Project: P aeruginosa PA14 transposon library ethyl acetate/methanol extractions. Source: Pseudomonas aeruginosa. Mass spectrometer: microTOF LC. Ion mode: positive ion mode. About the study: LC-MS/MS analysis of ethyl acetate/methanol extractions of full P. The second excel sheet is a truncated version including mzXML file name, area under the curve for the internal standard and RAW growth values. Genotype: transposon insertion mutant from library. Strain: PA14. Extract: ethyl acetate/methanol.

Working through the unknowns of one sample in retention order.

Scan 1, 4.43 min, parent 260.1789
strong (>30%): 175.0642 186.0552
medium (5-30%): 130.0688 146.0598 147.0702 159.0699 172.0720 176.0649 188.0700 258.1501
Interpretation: Likely calcium adduct ion: CaC11H28N2O2+.

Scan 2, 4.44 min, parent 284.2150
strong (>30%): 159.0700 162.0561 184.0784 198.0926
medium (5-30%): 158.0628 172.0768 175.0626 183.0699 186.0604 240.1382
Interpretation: Likely calcium adduct ion: CaC14H32N2O+.

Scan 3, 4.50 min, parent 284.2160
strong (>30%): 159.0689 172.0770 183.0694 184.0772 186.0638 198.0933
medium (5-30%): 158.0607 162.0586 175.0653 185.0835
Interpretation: Likely calcium adduct ion: CaC14H32N2O+.

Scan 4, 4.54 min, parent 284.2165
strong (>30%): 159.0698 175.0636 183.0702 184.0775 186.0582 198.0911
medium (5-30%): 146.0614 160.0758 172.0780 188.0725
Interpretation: Likely calcium adduct ion: CaC14H32N2O+. This scan alone may not settle the call.

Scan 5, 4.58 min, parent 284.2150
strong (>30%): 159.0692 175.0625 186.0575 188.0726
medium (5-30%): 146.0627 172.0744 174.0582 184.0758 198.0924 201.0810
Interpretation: Likely calcium adduct ion: CaC14H32N2O+.

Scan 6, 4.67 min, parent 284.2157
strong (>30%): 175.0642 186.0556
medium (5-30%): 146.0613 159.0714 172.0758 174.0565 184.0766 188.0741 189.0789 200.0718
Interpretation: Likely calcium adduct ion: CaC14H32N2O+. This scan alone may not settle the call.

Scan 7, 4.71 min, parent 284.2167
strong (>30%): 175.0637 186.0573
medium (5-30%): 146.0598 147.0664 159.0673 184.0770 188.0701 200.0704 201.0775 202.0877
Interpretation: Likely calcium adduct ion: CaC14H32N2O+.

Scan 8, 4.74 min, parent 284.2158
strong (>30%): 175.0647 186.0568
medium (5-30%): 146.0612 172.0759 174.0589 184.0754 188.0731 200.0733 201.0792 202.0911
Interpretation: Likely calcium adduct ion: CaC14H32N2O+.

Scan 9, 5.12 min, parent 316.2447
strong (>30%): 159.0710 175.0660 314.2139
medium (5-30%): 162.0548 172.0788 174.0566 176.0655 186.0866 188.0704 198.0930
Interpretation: Likely calcium adduct ion: CaC15H36N2O2+. This scan alone may not settle the call.

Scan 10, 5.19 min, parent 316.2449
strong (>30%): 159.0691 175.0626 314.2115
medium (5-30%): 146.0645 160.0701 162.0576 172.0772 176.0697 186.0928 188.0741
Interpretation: Likely calcium adduct ion: CaC15H36N2O2+.

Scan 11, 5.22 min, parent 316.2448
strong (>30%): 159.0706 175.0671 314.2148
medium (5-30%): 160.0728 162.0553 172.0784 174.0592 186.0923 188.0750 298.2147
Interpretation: Likely calcium adduct ion: CaC15H36N2O2+. This scan alone may not settle the call.

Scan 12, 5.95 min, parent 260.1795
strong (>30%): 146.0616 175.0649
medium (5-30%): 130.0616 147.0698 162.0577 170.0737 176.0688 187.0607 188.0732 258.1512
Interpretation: Likely calcium adduct ion: CaC11H28N2O2+.

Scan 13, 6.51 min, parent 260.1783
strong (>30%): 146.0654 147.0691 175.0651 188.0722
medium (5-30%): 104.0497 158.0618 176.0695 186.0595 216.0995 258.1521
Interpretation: Likely calcium adduct ion: CaC11H28N2O2+.

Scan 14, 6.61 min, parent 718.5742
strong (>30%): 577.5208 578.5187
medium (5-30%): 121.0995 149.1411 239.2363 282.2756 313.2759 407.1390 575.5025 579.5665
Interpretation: A weak lead: PA O-37:2, C40H77O7P, [M+NH4]+.
Peak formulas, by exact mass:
- 121.0995: C9H13+
- 239.2363: C16H31O+
- 313.2759: C19H37O3+
- 575.5025: C37H67O4+
- 577.5208: C37H69O4+

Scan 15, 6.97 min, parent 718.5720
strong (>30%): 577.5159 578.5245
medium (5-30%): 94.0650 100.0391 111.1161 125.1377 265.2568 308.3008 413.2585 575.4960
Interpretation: Best ion formula, uncertain: C40H81NO7P+.
Peak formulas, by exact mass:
- 94.0650: C6H8N+
- 100.0391: C4H6NO2+
- 111.1161: C8H15+
- 578.5245: C33H73NO4P+

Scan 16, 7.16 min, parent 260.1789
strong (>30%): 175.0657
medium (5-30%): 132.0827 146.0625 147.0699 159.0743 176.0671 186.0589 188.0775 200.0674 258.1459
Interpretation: Likely calcium adduct ion: CaC11H28N2O2+.

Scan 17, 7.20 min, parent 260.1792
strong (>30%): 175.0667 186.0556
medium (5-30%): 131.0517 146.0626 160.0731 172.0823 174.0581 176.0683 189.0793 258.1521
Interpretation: Likely calcium adduct ion: CaC11H28N2O2+.
